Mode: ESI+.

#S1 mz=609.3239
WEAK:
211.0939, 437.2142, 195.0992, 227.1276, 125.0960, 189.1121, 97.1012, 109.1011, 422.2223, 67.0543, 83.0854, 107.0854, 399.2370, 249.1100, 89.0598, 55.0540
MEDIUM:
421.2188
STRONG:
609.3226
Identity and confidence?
Ion formula probably C30H50NaO11+. Observed at 371 s.
Assigned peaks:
609.3226: precursor
437.2142: C21H34NaO8+
421.2188: C21H34NaO7+
399.2370: C21H35O7+
249.1100: C12H18NaO4+
227.1276: C12H19O4+
211.0939: C9H16NaO4+
195.0992: C9H16NaO3+
189.1121: C9H17O4+
125.0960: C8H13O+
109.1011: C8H13+
107.0854: C8H11+
97.1012: C7H13+
89.0598: C4H9O2+
83.0854: C6H11+
67.0543: C5H7+
55.0540: C4H7+

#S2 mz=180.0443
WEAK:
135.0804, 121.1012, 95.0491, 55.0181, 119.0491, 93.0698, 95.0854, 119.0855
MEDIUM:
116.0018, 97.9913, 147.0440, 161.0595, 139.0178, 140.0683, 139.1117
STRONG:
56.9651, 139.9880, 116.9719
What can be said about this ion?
Fragments with one fitting formula: 55.0181 C3H3O+. Observed at 372 s.

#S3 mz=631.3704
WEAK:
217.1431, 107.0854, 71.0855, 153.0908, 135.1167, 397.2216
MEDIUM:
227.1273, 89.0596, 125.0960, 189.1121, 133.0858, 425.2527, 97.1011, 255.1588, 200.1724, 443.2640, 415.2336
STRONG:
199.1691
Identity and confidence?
Ion formula probably C32H55O12+. Observed at 372 s.
Assigned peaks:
443.2640: C23H39O8+
425.2527: C23H37O7+
415.2336: C21H35O8+
397.2216: C21H33O7+
255.1588: C14H23O4+
227.1273: C12H19O4+
217.1431: C11H21O4+
199.1691: C12H23O2+
189.1121: C9H17O4+
153.0908: C9H13O2+
135.1167: C10H15+
133.0858: C6H13O3+
125.0960: C8H13O+
107.0854: C8H11+
97.1011: C7H13+
89.0596: C4H9O2+
71.0855: C5H11+

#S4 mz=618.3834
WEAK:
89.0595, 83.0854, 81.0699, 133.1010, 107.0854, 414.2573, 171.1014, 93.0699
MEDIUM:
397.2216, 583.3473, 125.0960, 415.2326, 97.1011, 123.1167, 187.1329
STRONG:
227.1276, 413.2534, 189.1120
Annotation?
Ion formula probably C31H56NO11+. Observed at 373 s.
Assigned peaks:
583.3473: C31H51O10+
415.2326: C21H35O8+
413.2534: C22H37O7+
397.2216: C21H33O7+
227.1276: C12H19O4+
189.1120: C9H17O4+
187.1329: C10H19O3+
171.1014: C9H15O3+
133.1010: C10H13+
125.0960: C8H13O+
123.1167: C9H15+
107.0854: C8H11+
97.1011: C7H13+
93.0699: C7H9+
89.0595: C4H9O2+
83.0854: C6H11+
81.0699: C6H9+

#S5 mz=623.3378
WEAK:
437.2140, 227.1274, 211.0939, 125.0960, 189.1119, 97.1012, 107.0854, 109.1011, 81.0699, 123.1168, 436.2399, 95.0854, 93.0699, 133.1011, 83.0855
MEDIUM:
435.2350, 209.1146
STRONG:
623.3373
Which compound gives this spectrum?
C31H52NaO11+; most likely C31H52O11 as [M+Na]+. No structure assigned. Observed at 373 s.
Assigned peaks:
623.3373: precursor
437.2140: C21H34NaO8+
435.2350: C22H36NaO7+
227.1274: C12H19O4+
211.0939: C9H16NaO4+
209.1146: C10H18NaO3+
189.1119: C9H17O4+
133.1011: C10H13+
125.0960: C8H13O+
123.1168: C9H15+
109.1011: C8H13+
107.0854: C8H11+
97.1012: C7H13+
95.0854: C7H11+
93.0699: C7H9+
83.0855: C6H11+
81.0699: C6H9+

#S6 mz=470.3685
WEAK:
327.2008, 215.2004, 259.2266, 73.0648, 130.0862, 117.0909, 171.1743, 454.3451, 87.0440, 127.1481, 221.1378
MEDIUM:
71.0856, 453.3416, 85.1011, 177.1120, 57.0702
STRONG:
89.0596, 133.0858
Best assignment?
Tentatively CCCCCCCCCOCCOCCOCCOCCOCCOCCOCCO or a related isomer (C23H48O8, [M+NH4]+). Observed at 373 s.
Ranked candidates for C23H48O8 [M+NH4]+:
CCCCCCCCCOCCOCCOCCOCCOCCOCCOCCO, p=0.39
none of these, p=0.61
Assigned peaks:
453.3416: C23H49O8+
327.2008: C14H31O8+
215.2004: C13H27O2+
177.1120: C8H17O4+
171.1743: C11H23O+
133.0858: C6H13O3+
117.0909: C6H13O2+
89.0596: C4H9O2+
85.1011: C6H13+
73.0648: C4H9O+
71.0856: C5H11+
57.0702: C4H9+

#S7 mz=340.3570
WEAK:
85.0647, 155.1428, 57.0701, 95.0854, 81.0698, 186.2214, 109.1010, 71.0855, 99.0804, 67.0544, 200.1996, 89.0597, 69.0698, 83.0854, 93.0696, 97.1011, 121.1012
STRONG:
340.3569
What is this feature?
C22H46NO+; most likely C22H46NO as [M]+. No structure assigned. Observed at 375 s.
Assigned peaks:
340.3569: precursor
186.2214: C12H28N+
155.1428: C10H19O+
121.1012: C9H13+
109.1010: C8H13+
99.0804: C6H11O+
97.1011: C7H13+
95.0854: C7H11+
93.0696: C7H9+
85.0647: C5H9O+
83.0854: C6H11+
81.0698: C6H9+
71.0855: C5H11+
69.0698: C5H9+
67.0544: C5H7+
57.0701: C4H9+

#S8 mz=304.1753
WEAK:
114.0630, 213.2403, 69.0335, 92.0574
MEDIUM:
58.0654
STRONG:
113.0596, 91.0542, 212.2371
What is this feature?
Ion formula probably C14H26NO6+. Observed at 376 s.
Assigned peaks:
113.0596: C6H9O2+
91.0542: C7H7+

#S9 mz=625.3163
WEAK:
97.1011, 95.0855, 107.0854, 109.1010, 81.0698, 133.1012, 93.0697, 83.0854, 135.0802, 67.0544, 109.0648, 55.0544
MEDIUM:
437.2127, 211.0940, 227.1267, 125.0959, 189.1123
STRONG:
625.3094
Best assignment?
Fragments with one fitting formula: 135.0802 C9H11O+, 133.1012 C10H13+, 125.0959 C8H13O+, 109.1010 C8H13+, 109.0648 C7H9O+, 107.0854 C8H11+, 97.1011 C7H13+, 95.0855 C7H11+, 93.0697 C7H9+, 83.0854 C6H11+, 81.0698 C6H9+, 67.0544 C5H7+, 55.0544 C4H7+. Observed at 377 s.

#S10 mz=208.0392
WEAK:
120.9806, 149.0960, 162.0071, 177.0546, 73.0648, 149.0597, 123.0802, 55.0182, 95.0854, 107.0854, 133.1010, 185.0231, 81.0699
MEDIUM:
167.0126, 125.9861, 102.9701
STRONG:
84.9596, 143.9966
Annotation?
Probably not a sample metabolite as such: calcium adduct ion, CaC7H10N3O2+. This scan alone may not settle the call. Observed at 378 s.

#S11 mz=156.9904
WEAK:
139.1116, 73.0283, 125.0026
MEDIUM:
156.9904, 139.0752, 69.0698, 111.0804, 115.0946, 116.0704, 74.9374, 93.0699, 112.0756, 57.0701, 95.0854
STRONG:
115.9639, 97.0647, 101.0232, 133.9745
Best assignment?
Fragments with one fitting formula: 73.0283 C3H5O2+. Observed at 378 s.

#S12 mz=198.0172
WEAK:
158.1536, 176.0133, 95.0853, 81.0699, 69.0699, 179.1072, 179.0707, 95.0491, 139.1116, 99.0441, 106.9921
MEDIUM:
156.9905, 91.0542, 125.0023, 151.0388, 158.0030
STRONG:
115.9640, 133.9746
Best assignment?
Not annotated. Observed at 379 s.

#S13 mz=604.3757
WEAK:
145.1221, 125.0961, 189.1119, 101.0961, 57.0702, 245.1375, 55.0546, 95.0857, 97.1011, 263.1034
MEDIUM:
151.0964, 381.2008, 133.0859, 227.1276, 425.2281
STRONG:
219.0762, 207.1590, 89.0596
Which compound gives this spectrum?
Fragments with one fitting formula: 151.0964 C6H15O4+, 145.1221 C8H17O2+, 133.0859 C6H13O3+, 125.0961 C8H13O+, 101.0961 C6H13O+, 97.1011 C7H13+, 95.0857 C7H11+, 89.0596 C4H9O2+, 57.0702 C4H9+, 55.0546 C4H7+. Observed at 379 s.

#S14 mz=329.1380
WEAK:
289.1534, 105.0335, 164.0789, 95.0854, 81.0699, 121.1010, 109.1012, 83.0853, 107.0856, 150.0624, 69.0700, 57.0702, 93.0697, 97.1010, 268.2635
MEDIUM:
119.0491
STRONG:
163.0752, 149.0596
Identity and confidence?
[M+H]+ of C19H20O5; best candidate, uncertain: 2-(2-benzoyloxyethoxy)ethyl 4-methylbenzoate, Cc1ccc(C(=O)OCCOCCOC(=O)c2ccccc2)cc1. Observed at 379 s.
Ranked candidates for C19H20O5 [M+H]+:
2-(2-benzoyloxyethoxy)ethyl 4-methylbenzoate, Cc1ccc(C(=O)OCCOCCOC(=O)c2ccccc2)cc1, p=0.59
none of these, p=0.41
Assigned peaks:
163.0752: C10H11O2+
149.0596: C9H9O2+
121.1010: C9H13+
119.0491: C8H7O+
109.1012: C8H13+
105.0335: C7H5O+
95.0854: C7H11+
81.0699: C6H9+

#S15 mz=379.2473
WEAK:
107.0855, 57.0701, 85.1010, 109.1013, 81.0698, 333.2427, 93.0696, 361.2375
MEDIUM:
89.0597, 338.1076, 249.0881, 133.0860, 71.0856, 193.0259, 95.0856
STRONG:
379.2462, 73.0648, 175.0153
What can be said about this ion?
C22H35O5+; most likely C22H34O5 as [M+H]+. No structure assigned. This scan alone may not settle the call. Observed at 380 s.
Assigned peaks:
379.2462: precursor
361.2375: C22H33O4+
333.2427: C21H33O3+
109.1013: C8H13+
107.0855: C8H11+
95.0856: C7H11+
93.0696: C7H9+
85.1010: C6H13+
81.0698: C6H9+
73.0648: C4H9O+
71.0856: C5H11+
57.0701: C4H9+

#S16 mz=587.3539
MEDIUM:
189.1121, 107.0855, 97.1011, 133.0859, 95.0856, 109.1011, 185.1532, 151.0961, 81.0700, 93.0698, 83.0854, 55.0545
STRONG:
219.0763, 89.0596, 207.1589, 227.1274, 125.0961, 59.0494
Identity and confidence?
Fragments with one fitting formula: 133.0859 C6H13O3+, 125.0961 C8H13O+, 109.1011 C8H13+, 107.0855 C8H11+, 97.1011 C7H13+, 95.0856 C7H11+, 93.0698 C7H9+, 89.0596 C4H9O2+, 83.0854 C6H11+, 81.0700 C6H9+, 59.0494 C3H7O+, 55.0545 C4H7+. Observed at 380 s.

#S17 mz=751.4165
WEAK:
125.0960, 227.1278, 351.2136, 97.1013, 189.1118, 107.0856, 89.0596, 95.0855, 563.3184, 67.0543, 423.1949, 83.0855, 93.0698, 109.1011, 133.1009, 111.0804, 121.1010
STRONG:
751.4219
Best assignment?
Fragments with one fitting formula: 133.1009 C10H13+, 125.0960 C8H13O+, 121.1010 C9H13+, 111.0804 C7H11O+, 109.1011 C8H13+, 107.0856 C8H11+, 97.1013 C7H13+, 95.0855 C7H11+, 93.0698 C7H9+, 89.0596 C4H9O2+, 83.0855 C6H11+, 67.0543 C5H7+. Observed at 380 s.

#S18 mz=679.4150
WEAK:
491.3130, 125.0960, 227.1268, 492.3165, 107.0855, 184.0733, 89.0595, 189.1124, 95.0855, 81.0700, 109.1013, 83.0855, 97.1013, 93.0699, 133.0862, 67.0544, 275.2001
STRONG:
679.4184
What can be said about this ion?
Fragments with one fitting formula: 133.0862 C6H13O3+, 125.0960 C8H13O+, 109.1013 C8H13+, 107.0855 C8H11+, 97.1013 C7H13+, 95.0855 C7H11+, 93.0699 C7H9+, 89.0595 C4H9O2+, 83.0855 C6H11+, 81.0700 C6H9+, 67.0544 C5H7+. Candidate ion formulas, none certain: C36H59N2O10+ (score 0.09, explains 100%). Observed at 381 s.

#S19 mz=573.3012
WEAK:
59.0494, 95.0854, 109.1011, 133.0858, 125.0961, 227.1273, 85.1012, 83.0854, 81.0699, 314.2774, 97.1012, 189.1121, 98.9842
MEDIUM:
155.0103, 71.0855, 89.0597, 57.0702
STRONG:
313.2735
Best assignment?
Probably LPI 16:0, C25H49O12P, as [M+H]+. Observed at 381 s.
Assigned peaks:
313.2735: C19H37O3+
227.1273: C12H19O4+
189.1121: C9H17O4+
155.0103: C3H8O5P+
133.0858: C6H13O3+
125.0961: C8H13O+
109.1011: C8H13+
98.9842: H4O4P+
97.1012: C7H13+
95.0854: C7H11+
89.0597: C4H9O2+
85.1012: C6H13+
83.0854: C6H11+
81.0699: C6H9+
71.0855: C5H11+
59.0494: C3H7O+
57.0702: C4H9+

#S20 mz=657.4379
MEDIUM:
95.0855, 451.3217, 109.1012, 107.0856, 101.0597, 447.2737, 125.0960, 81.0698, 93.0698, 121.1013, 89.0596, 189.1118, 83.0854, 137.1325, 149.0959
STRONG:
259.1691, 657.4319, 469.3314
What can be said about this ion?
Candidate ion formulas, none certain: C39H61O8+ (score 0.57, explains 96%). The first would be C39H60O8 as [M+H]+. If C39H61O8+: fragment formulas: 469.3314 C30H45O4+, 451.3217 C30H43O3+, 447.2737 C26H39O6+, 259.1691 C17H23O2+, 189.1118 C9H17O4+, 149.0959 C10H13O+, 137.1325 C10H17+, 125.0960 C8H13O+, 121.1013 C9H13+, 109.1012 C8H13+, 107.0856 C8H11+, 101.0597 C5H9O2+, 95.0855 C7H11+, 93.0698 C7H9+, 83.0854 C6H11+, 81.0698 C6H9+. Observed at 381 s.

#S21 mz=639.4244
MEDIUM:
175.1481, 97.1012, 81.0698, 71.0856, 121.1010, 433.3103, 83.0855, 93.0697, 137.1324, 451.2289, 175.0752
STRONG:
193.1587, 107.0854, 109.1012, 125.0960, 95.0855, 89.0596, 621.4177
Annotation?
Fragments with one fitting formula: 137.1324 C10H17+, 125.0960 C8H13O+, 121.1010 C9H13+, 109.1012 C8H13+, 107.0854 C8H11+, 97.1012 C7H13+, 95.0855 C7H11+, 93.0697 C7H9+, 89.0596 C4H9O2+, 83.0855 C6H11+, 81.0698 C6H9+, 71.0856 C5H11+. Observed at 382 s.

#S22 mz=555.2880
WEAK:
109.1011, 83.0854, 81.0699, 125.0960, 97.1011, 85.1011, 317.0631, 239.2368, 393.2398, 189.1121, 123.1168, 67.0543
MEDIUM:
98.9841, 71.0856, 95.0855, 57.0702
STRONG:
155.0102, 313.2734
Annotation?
Fragments with one fitting formula: 125.0960 C8H13O+, 123.1168 C9H15+, 109.1011 C8H13+, 97.1011 C7H13+, 95.0855 C7H11+, 85.1011 C6H13+, 83.0854 C6H11+, 81.0699 C6H9+, 71.0856 C5H11+, 67.0543 C5H7+, 57.0702 C4H9+. Observed at 382 s.

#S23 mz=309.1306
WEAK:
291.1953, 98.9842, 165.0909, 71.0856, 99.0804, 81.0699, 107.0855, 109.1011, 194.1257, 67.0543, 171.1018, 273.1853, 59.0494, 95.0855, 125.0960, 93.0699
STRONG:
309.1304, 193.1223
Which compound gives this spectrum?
C14H22NaO6+; most likely C14H22O6 as [M+Na]+. No structure assigned. This ion alone may not settle the call. Observed at 383 s.
Assigned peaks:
309.1304: precursor
193.1223: C12H17O2+
171.1018: C9H15O3+
165.0909: C10H13O2+
109.1011: C8H13+
107.0855: C8H11+
99.0804: C6H11O+
81.0699: C6H9+
71.0856: C5H11+
67.0543: C5H7+

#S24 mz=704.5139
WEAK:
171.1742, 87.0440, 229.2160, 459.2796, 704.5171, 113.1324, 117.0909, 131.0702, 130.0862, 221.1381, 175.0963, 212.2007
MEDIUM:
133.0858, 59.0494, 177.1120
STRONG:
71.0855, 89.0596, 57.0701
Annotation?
C34H74NO13+; most likely C34H70O13 as [M+NH4]+. No structure assigned. Observed at 385 s.
Ranked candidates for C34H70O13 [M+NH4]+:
CCCCCCCCOCC(C)OCC(C)OCCOCCOCCOCCOCCOCCOCCOCCOCCOCCO (in silico), p=0.21
none of these, p=0.79
Assigned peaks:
704.5171: precursor
459.2796: C20H43O11+
229.2160: C14H29O2+
177.1120: C8H17O4+
171.1742: C11H23O+
133.0858: C6H13O3+
131.0702: C6H11O3+
117.0909: C6H13O2+
113.1324: C8H17+
89.0596: C4H9O2+
87.0440: C4H7O2+
71.0855: C5H11+
59.0494: C3H7O+
57.0701: C4H9+

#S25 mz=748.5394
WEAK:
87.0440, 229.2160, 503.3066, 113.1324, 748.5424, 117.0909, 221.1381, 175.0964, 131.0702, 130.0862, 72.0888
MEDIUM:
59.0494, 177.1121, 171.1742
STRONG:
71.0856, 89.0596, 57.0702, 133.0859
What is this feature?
Tentatively CCCCCCCCCCOCCOCCOCCOCCOCCOCCOCCOCCOCCOCCOCCOCCOCCO or a related isomer (C36H74O14, [M+NH4]+). Observed at 386 s.
Ranked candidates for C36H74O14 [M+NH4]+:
CCCCCCCCCCOCCOCCOCCOCCOCCOCCOCCOCCOCCOCCOCCOCCOCCO, p=0.56
none of these, p=0.44
Assigned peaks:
748.5424: precursor
503.3066: C22H47O12+
229.2160: C14H29O2+
221.1381: C10H21O5+
177.1121: C8H17O4+
175.0964: C8H15O4+
171.1742: C11H23O+
133.0859: C6H13O3+
117.0909: C6H13O2+
113.1324: C8H17+
89.0596: C4H9O2+
87.0440: C4H7O2+
71.0856: C5H11+
59.0494: C3H7O+
57.0702: C4H9+

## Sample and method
Source given for the study: built environment
Instrument: Q Exactive
Study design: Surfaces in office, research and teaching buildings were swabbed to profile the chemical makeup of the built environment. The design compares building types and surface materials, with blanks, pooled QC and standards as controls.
Setting: office building
Surface location: garbage_can
Method: C18 positive ESI Q Exactive Plus
Material: metal surface swab
Extract: 50% ethanol
Data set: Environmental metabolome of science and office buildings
